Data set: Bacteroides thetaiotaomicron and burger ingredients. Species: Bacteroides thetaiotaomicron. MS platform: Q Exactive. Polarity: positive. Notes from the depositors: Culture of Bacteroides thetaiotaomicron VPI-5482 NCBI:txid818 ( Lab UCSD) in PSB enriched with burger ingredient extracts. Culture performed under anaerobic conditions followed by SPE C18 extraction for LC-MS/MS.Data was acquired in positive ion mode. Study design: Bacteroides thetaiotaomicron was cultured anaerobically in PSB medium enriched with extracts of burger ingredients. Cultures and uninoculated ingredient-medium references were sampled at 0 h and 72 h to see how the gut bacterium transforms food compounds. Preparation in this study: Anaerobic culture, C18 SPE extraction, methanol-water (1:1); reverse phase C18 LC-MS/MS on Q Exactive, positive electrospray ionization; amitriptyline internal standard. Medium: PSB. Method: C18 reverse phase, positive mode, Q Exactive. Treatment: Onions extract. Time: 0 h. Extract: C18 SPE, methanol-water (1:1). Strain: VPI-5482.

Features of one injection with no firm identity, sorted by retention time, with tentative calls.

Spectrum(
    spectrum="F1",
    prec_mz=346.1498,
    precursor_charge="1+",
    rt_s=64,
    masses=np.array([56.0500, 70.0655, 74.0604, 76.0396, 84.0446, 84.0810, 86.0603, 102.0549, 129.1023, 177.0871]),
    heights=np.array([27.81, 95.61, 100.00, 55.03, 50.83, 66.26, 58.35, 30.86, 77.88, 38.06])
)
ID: Ion formula probably C15H24NO8+. (p = 0.78).
Peak formulas, by exact mass: 56.0500 = C3H6N+; 70.0655 = C4H8N+; 74.0604 = C3H8NO+; 76.0396 = C2H6NO2+; 84.0446 = C4H6NO+; 84.0810 = C5H10N+; 86.0603 = C4H8NO+; 102.0549 = C4H8NO2+

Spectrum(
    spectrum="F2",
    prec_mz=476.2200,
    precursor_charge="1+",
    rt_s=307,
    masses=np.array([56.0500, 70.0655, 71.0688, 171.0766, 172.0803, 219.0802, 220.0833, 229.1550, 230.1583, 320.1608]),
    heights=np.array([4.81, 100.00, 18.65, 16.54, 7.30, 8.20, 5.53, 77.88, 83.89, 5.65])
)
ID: Low-mass fragments fit 171.0766 C7H11N2O3+, 70.0655 C4H8N+. Possible markers: 70.0655 (proline immonium).

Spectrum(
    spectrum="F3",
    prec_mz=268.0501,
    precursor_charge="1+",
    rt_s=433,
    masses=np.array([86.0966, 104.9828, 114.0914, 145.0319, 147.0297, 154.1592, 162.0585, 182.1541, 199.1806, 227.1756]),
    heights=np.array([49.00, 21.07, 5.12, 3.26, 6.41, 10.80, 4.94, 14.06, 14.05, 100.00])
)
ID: Ion formula probably C9H18NO2S3+. This scan alone may not settle the call. Some main peaks are unassigned, so the spectrum may be mixed.

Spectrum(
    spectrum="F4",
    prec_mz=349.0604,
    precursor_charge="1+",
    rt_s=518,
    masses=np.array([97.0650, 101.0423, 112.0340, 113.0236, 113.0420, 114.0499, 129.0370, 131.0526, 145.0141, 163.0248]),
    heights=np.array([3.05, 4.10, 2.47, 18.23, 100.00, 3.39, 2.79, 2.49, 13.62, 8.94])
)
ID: Formula candidates: C14H13N4O5S+, score 0.82. The first would be C14H12N4O5S as [M+H]+. If C14H13N4O5S+: assigned ions: 113.0420 C6H9S+, 113.0236 C5H5O3+.

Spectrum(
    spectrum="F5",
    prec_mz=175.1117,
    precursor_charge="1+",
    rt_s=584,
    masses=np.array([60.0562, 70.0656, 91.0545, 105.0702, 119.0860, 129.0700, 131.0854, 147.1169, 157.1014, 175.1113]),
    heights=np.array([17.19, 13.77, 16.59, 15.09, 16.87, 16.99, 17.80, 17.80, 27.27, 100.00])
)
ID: Neutral losses: H2O to 157.1014, CO to 147.1169, C2H6O to 129.0700. Low-mass fragments fit 157.1014 C12H13+, 147.1169 C11H15+, 131.0854 C10H11+, 129.0700 C10H9+, 119.0860 C9H11+, 105.0702 C8H9+, 91.0545 C7H7+. Possible markers: 91.0545 (benzyl or tropylium).

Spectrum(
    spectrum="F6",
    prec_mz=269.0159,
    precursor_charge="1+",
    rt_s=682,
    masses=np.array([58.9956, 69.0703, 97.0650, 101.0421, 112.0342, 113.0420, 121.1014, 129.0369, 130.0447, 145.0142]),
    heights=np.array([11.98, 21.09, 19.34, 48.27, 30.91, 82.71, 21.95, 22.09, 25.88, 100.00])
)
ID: Formula candidates: C8H13O6S2+, score 0.17.

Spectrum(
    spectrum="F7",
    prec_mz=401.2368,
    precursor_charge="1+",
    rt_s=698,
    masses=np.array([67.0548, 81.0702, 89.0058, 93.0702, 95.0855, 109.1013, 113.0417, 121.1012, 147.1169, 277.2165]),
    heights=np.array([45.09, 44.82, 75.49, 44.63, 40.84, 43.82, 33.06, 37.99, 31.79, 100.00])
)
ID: Low-mass fragments fit 147.1169 C11H15+, 121.1012 C9H13+, 109.1013 C8H13+, 95.0855 C7H11+, 93.0702 C7H9+, 81.0702 C6H9+, 67.0548 C5H7+. Formula candidates: C21H37O5S+, score 0.47.

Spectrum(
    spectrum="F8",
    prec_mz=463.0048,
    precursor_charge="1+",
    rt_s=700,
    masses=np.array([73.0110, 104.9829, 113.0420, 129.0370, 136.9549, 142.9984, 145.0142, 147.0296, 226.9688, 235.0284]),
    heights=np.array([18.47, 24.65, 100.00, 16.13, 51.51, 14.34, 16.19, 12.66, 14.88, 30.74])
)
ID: No annotation.

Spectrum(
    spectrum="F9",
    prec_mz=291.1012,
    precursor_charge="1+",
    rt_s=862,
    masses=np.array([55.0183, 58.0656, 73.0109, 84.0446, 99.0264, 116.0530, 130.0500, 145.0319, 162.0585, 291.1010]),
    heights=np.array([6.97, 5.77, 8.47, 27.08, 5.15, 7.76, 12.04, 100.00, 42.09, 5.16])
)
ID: [M+H]+ of C11H18N2O5S; a weak lead is CC=CSCC(NC(=O)CCC(N)C(=O)O)C(=O)O or something close to it. Likely class: Carboxylic acids and derivatives. (p = 0.51).
Peak formulas, by exact mass: 55.0183 = C3H3O+; 58.0656 = C3H8N+; 73.0109 = C3H5S+; 84.0446 = C4H6NO+; 99.0264 = C5H7S+; 116.0530 = C5H10NS+; 130.0500 = C5H8NO3+; 145.0319 = C6H9O2S+; 162.0585 = C6H12NO2S+; 291.1010 = C11H19N2O5S+ (precursor)
Possible structures for C11H18N2O5S [M+H]+ (probability): 39% CC=CSCC(NC(=O)CCC(N)C(=O)O)C(=O)O; 61% not listed
